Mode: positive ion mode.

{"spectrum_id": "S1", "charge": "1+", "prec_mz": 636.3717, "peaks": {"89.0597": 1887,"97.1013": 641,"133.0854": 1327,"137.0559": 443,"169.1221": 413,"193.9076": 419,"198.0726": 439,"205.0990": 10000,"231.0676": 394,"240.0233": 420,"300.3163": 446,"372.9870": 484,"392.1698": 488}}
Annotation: By mass alone: 133.0854 C6H13O3+, 97.1013 C7H13+, 89.0597 C4H9O2+. RT 307 s.

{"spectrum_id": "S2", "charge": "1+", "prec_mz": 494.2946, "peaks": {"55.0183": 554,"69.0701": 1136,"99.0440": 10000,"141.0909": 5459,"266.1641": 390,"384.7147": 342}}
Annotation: By mass alone: 141.0909 C8H13O2+, 99.0440 C5H7O2+, 69.0701 C5H9+. Candidate ion formulas, none certain: C23H44NO10+ (score 0.30, explains 77%). RT 314 s.

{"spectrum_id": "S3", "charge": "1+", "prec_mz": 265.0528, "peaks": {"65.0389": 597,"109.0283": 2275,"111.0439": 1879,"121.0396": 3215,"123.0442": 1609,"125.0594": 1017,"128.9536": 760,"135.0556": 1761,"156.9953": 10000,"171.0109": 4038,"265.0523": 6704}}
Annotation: By mass alone: 125.0594 C7H9O2+, 123.0442 C7H7O2+, 111.0439 C6H7O2+, 109.0283 C6H5O2+, 65.0389 C5H5+. RT 255 s.

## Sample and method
Source given for the study: environmental samples
Instrument: Q Exactive
Method: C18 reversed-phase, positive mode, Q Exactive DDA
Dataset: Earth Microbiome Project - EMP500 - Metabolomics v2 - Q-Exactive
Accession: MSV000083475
